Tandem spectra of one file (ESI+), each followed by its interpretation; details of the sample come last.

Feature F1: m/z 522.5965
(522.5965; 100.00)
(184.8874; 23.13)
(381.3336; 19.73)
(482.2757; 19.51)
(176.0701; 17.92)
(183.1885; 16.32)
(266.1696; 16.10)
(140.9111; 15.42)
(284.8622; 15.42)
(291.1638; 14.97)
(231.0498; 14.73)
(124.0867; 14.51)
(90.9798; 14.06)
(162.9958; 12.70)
Ion formula probably C36H76N+. Much of the strong signal is not assigned to this ion. Eluted at 12.1 min.

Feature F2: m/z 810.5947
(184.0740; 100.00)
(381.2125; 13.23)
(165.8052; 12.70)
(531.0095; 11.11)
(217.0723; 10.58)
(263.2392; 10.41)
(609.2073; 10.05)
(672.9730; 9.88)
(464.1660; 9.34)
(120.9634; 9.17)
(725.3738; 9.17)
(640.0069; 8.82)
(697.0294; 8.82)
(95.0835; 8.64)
A weak lead: PC 38:4, C46H84NO8P, [M+H]+. This scan alone may not settle the call. (p = 0.57). Eluted at 7.2 min.
Peak assignments: 184.0740 C5H15NO4P+

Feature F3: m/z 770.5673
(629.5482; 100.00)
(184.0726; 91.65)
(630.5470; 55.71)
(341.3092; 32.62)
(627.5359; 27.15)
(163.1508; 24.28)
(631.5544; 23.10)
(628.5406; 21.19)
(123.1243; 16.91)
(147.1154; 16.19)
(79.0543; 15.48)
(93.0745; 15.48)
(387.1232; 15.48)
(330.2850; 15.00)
Ion formula probably C43H81NO8P+. Class: Glycerophospholipids. (p = 0.83). Eluted at 9.2 min.
Peak assignments: 79.0543 C6H7+; 184.0726 C5H15NO4P+; 341.3092 C24H39N+•; 627.5359 C41H71O4+; 628.5406 C37H75NO4P+; 629.5482 C41H73O4+; 630.5470 C40H72NO4+

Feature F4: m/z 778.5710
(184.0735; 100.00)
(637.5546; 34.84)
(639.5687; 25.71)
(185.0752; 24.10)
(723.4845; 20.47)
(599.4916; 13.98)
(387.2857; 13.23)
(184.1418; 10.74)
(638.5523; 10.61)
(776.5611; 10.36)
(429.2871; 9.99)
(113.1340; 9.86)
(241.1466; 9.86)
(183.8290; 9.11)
Ion formula probably C45H81NO7P+. (p = 0.74). Eluted at 9.8 min.
Peak assignments: 184.0735 C5H15NO4P+; 637.5546 C43H73O3+; 638.5523 C42H72NO3+; 639.5687 C43H75O3+

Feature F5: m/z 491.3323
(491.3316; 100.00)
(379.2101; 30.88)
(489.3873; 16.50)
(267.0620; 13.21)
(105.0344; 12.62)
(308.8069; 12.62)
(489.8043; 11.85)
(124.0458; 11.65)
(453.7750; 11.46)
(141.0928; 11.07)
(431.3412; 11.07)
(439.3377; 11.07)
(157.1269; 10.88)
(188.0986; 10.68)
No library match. No confident formula. Eluted at 10.1 min.

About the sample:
Species: Mus musculus
MS platform: maXis
Preparation in this study: Tissue and swab extracts in ethanol-water (9:1) or methanol-water (1:1) with sulfa drug internal standards; reverse phase C18 LC-MS, ESI positive, maXis impact HD QTOF.
Run details: method: extraction methanol-water (1:1); C18 positive ESI; genotype: germ free; health: healthy; sex: female; extract: methanol-water (1:1)
Project: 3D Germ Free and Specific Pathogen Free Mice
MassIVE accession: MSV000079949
